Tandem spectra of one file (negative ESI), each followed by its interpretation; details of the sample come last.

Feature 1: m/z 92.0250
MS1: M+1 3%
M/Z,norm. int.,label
65.0139,845,C3HN2- loss of HCN
92.0250,999,C4H2N3- (precursor)
-> Ion C4H2N3-, likely [M-H]- of C4H3N3; structure open. A better scan would help confirm this. Retention time: 16.9 min. Energy setting: 40.

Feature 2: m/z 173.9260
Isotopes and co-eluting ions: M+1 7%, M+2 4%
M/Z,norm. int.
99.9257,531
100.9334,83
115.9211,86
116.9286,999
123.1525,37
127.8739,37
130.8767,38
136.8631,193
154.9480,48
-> Likely inorganic or metal-containing ion. Retention time: 16.9 min. Energy setting: 40.

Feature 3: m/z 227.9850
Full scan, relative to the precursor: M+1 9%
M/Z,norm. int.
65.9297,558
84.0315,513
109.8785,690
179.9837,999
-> Likely inorganic or metal-containing ion. Retention time: 17.2 min. Energy setting: 40.

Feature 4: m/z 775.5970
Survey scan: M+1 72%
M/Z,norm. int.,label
78.9586,999,O3P-
123.8634,49,
168.0440,104,C4H11NO4P-
308.3796,57,
646.4879,53,
-> Ion formula probably C42H84N2O8P-. Likely class: Sphingolipids. Retention time: 17.0 min. Energy setting: 40.

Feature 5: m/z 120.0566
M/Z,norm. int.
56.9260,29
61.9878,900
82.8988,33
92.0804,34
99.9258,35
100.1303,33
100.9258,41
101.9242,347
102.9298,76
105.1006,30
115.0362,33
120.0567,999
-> Likely inorganic or metal-containing ion. The spectrum may be mixed. Retention time: 16.9 min. Energy setting: 40.

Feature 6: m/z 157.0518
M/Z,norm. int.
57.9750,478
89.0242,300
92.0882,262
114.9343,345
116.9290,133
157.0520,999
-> The ion is C8H5N4-. A better scan would help confirm this. Some main peaks are unassigned, so the spectrum may be mixed. Retention time: 17.0 min. Energy setting: 40.

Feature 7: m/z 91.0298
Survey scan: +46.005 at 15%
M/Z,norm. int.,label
50.0029,60,C3N- loss of C2H3N
64.0061,47,
64.0188,79,C4H2N- loss of HCN
65.0139,999,C3HN2- loss of C2H2
91.0298,385,C5H3N2- (precursor)
-> Ion formula probably C5H3N2-. Retention time: 17.2 min. Energy setting: 40.
Possible structures for C5H4N2 [M-H]- (probability): Pyrrole-2-carbonitrile, N#Cc1ccc[nH]1 (10%) | cyclopropane-1,1-dicarbonitrile, N#CC1(C#N)CC1 (4%) | 2-ethylidenepropanedinitrile, CC=C(C#N)C#N (4%) | not listed (82%)

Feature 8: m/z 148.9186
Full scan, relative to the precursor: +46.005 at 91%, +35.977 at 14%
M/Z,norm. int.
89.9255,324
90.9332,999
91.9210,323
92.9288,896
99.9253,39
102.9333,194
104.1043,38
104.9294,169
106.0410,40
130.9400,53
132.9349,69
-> Likely inorganic or metal-containing ion. Retention time: 16.8 min. Energy setting: 40.

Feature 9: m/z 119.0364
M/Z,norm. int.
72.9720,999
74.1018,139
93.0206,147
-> Ion formula probably C5H3N4-. The spectrum may be mixed. Retention time: 17.3 min. Energy setting: 40.

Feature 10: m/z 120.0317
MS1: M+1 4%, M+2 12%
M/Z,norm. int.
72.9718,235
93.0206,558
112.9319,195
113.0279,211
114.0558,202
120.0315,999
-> Ion C4H2N5-, likely [M-H]- of C4H3N5; structure open. Retention time: 17.3 min. Energy setting: 40.

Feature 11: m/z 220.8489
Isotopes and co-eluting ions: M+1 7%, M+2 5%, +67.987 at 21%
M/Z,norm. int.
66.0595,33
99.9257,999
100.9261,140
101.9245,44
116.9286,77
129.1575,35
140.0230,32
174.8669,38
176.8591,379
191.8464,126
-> Likely inorganic or metal-containing ion. Retention time: 16.8 min. Energy setting: 40.

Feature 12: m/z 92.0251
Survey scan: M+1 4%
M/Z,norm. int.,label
64.0060,15,
64.9466,13,
65.0139,999,C3HN2- loss of HCN
92.0250,138,C4H2N3- (precursor)
-> Ion C4H2N3-, likely [M-H]- of C4H3N3; structure open. A better scan would help confirm this. Retention time: 17.3 min. Energy setting: 40.

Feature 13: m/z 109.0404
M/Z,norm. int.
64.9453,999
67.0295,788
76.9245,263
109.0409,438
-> The ion is C5H5N2O-. A better scan would help confirm this. Some main peaks are unassigned, so the spectrum may be mixed. Retention time: 16.8 min. Energy setting: 40.

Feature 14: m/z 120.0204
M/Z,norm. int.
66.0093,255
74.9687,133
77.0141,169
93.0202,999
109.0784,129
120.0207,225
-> The ion is C5H2N3O-. A better scan would help confirm this. The spectrum may be mixed. Retention time: 17.2 min. Energy setting: 40.

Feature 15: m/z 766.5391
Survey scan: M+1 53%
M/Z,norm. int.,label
54.0564,136,
78.9585,390,O3P-
283.2648,999,C18H35O2-
303.2337,719,C20H31O2-
304.7638,171,
413.6586,159,
744.9130,176,
-> Probably PE 38:4, C43H78NO8P, as [M-H]-. Retention time: 16.8 min. Energy setting: 40.

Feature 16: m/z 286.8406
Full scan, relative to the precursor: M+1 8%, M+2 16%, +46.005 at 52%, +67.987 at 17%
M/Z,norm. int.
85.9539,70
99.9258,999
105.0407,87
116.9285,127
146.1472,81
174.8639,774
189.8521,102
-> Likely inorganic or metal-containing ion. Retention time: 16.9 min. Energy setting: 40.

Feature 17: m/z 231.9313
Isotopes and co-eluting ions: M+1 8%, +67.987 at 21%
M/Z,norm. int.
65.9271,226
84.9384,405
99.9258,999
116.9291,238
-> Likely inorganic or metal-containing ion. Retention time: 16.8 min. Energy setting: 40.

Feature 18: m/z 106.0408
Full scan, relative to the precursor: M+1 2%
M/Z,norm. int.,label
64.0187,13,C4H2N- loss of CH2N2
65.0139,133,C3HN2- loss of C2H3N
79.0297,47,C4H3N2- loss of HCN
92.0806,34,
106.0409,999,C5H4N3- (precursor)
-> Ion C5H4N3-, likely [M-H]- of C5H5N3; structure open. Retention time: 16.9 min. Energy setting: 40.

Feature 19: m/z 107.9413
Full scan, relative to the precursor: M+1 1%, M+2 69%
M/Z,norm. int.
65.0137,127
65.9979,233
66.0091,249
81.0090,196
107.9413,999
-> Ion formula probably C2Cl2N-. A better scan would help confirm this. Retention time: 17.2 min. Energy setting: 40.

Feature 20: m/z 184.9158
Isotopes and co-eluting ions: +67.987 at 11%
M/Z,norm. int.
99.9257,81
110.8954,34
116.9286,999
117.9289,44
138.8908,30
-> Likely inorganic or metal-containing ion. Retention time: 16.9 min. Energy setting: 40.

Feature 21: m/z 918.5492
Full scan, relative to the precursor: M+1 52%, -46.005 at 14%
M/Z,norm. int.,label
73.0046,150,
92.0882,487,
112.9860,999,C2H2NaO4-
192.8635,152,
-> Ion formula probably C48H82NNaO12P-. This ion alone may not settle the call. Retention time: 16.8 min. Energy setting: 40.

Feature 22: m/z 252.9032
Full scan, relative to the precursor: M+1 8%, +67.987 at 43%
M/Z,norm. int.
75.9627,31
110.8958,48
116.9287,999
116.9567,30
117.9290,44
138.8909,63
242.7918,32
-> Likely inorganic or metal-containing ion. Retention time: 16.9 min. Energy setting: 40.

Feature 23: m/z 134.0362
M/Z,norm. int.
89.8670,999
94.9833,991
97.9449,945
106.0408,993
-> The ion is C6H4N3O-. A better scan would help confirm this. Some main peaks are unassigned, so the spectrum may be mixed. The spectrum may be mixed. Retention time: 17.2 min. Energy setting: 40.

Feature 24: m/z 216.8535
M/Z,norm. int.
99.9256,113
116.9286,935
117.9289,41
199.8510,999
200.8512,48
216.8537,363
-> Likely inorganic or metal-containing ion. Retention time: 17.0 min. Energy setting: 40.

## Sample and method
Organism: Canis lupus familiaris
Acquired on: Thermo Q Exactive Orbitrap
Study design: Serum metabolomes of diabetic dogs were compared with breed-matched healthy control dogs to test whether they resemble human type 1 diabetes. Untargeted LC-MS was run in positive and negative ion modes.
Material: serum
This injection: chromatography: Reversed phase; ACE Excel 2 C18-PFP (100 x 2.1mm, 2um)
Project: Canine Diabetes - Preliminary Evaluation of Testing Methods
